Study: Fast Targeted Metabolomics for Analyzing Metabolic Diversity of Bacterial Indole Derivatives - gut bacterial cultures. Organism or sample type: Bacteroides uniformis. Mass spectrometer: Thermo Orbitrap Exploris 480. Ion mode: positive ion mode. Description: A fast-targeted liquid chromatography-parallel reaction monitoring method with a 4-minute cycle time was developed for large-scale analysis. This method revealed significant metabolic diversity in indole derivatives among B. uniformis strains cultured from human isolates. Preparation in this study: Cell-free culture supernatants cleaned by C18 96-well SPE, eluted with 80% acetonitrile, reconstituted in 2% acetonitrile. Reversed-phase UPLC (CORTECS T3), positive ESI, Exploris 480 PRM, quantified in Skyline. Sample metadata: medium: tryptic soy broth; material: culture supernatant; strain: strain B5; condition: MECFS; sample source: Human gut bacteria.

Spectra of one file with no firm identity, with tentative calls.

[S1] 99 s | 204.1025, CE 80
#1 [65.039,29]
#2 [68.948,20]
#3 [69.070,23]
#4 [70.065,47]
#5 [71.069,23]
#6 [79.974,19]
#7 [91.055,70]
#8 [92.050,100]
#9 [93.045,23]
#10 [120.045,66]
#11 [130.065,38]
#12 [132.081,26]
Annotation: C12H14NO2+; most likely C12H13NO2 as [M+H]+. No structure assigned. (p = 0.85).
Peaks:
  65.039: C5H5+
  69.070: C5H9+
  70.065: C4H8N+
  91.055: C7H7+
  92.050: C6H6N+
  120.045: C7H6NO+ (loss of C5H8O)
  130.065: C9H8N+ (loss of C3H6O2)
  132.081: C9H10N+ (loss of C3H4O2)

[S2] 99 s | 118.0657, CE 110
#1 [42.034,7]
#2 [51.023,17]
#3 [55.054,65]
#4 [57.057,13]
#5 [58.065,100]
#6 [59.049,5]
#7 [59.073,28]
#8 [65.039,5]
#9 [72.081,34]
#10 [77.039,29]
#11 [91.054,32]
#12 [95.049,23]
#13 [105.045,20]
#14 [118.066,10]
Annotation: Ion formula C8H8N+; adduct and structure open.

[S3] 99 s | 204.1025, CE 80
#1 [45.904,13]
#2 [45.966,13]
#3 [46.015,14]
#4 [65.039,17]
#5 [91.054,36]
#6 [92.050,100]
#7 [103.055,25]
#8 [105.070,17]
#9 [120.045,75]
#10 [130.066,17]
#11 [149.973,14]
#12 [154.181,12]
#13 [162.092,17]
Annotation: C12H14NO2+; most likely C12H13NO2 as [M+H]+. No structure assigned. (p = 0.81).
Peaks:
  65.039: C5H5+
  91.054: C7H7+
  92.050: C6H6N+
  103.055: C8H7+
  105.070: C8H9+ (loss of C4H5NO2)
  120.045: C7H6NO+ (loss of C5H8O)
  130.066: C9H8N+ (loss of C3H6O2)
  162.092: C10H12NO+ (loss of C2H2O)

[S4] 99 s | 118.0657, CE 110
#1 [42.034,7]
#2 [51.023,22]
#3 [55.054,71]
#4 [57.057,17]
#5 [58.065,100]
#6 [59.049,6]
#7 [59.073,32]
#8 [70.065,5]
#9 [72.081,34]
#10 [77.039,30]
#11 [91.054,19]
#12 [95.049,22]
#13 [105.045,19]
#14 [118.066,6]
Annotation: Ion formula C8H8N+; adduct and structure open.

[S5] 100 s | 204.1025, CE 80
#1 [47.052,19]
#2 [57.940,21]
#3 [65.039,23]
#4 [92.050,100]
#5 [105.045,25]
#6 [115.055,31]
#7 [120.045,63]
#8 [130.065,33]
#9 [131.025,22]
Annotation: C12H14NO2+; most likely C12H13NO2 as [M+H]+. No structure assigned. A better scan would help confirm this. (p = 0.81).
Peaks:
  65.039: C5H5+
  92.050: C6H6N+
  115.055: C9H7+ (loss of C3H7NO2)
  120.045: C7H6NO+ (loss of C5H8O)
  130.065: C9H8N+ (loss of C3H6O2)

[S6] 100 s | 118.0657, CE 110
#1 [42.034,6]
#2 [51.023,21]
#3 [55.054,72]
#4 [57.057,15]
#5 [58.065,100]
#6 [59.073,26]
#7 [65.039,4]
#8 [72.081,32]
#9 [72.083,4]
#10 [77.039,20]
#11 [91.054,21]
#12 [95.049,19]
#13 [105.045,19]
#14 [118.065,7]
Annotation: Ion formula C8H8N+; adduct and structure open.

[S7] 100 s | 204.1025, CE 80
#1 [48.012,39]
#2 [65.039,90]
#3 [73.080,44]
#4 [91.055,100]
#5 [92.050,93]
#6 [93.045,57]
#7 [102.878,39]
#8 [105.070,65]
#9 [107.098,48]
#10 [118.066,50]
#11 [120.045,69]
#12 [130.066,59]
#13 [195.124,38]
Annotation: C12H14NO2+; most likely C12H13NO2 as [M+H]+. No structure assigned. (p = 0.80).
Peaks:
  65.039: C5H5+
  91.055: C7H7+
  92.050: C6H6N+
  105.070: C8H9+ (loss of C4H5NO2)
  118.066: C8H8N+ (loss of C4H6O2)
  120.045: C7H6NO+ (loss of C5H8O)
  130.066: C9H8N+ (loss of C3H6O2)

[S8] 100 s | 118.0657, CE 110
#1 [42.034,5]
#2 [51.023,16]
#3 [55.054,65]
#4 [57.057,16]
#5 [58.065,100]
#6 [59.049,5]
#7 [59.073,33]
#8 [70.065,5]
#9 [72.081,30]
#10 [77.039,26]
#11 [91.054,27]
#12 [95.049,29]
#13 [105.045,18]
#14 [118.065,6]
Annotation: Ion formula C8H8N+; adduct and structure open.
